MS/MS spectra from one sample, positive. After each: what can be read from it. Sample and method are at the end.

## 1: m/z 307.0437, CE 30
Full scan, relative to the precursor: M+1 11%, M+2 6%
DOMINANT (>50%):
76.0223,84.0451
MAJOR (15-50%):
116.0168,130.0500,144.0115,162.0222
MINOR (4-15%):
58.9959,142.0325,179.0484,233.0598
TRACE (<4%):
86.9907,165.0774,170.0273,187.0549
Low-mass fragments fit 130.0500 C5H8NO3+, 84.0451 C4H6NO+. Retention time: 0.9 min.

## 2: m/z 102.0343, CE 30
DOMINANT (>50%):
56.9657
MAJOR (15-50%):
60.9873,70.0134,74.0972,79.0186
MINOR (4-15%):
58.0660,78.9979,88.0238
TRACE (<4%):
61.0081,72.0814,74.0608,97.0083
Not annotated. The spectrum may be mixed. Retention time: 4.0 min.

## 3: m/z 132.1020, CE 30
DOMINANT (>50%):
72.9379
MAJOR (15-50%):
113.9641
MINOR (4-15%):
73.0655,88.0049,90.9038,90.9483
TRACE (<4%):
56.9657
Tentative composition C6H14NO2+. Some main peaks are unassigned, so the spectrum may be mixed. The spectrum may be mixed. Retention time: 4.1 min.

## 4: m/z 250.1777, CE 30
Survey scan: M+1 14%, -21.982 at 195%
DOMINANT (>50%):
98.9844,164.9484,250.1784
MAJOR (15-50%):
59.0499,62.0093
Ion formula C13H25NNaO2+; adduct and structure open. Another ion of the same compound would help confirm this. Retention time: 5.3 min.

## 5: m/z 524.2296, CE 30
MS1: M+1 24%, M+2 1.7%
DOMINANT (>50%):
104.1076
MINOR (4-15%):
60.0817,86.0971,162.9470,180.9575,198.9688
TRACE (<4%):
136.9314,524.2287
Low-mass fragments fit 104.1076 C5H14NO+, 86.0971 C5H12N+, 60.0817 C3H10N+. Retention time: 5.4 min.

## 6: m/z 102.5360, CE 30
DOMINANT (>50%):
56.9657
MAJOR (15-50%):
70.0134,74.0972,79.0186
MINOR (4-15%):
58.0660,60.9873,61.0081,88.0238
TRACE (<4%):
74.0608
Unassigned. The spectrum may be mixed. Retention time: 5.9 min.

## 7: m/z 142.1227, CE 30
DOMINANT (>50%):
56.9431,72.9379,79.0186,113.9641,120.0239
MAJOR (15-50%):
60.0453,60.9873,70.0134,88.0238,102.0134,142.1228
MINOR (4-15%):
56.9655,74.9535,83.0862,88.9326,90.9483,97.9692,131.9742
Tentative composition C8H16NO+. Some main peaks are unassigned, so the spectrum may be mixed. The spectrum may be mixed. Retention time: 6.3 min.

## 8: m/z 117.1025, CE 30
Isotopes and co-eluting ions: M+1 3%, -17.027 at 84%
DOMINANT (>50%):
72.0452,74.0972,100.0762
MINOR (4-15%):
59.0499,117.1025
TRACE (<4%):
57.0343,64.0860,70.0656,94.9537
Likely 1,1-diethylurea, CCN(CC)C(N)=O (C5H12N2O, [M+H]+). Likely class: Organic carbonic acids and derivatives. Retention time: 6.8 min.
Fragment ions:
- 59.0499 C3H7O+ (C2H6N2 lost)
- 72.0452 C3H6NO+ (C2H7N lost)
- 74.0972 C4H12N+ (HNCO lost)
- 100.0762 C5H10NO+ (NH3 lost)
- 117.1025 precursor
Chance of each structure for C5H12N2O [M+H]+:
- 1,1-diethylurea, CCN(CC)C(N)=O (0.75)
- not listed (0.25)

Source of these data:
Source: Homo sapiens
Acquired on: Thermo Q Exactive Orbitrap
Sample: method: positive mode, reversed phase; strain: 5637 bladder cancer cell line; time: 24 h; treatment: normoxia (control); material: cultured cells; sample source: 5637 cells
Dataset: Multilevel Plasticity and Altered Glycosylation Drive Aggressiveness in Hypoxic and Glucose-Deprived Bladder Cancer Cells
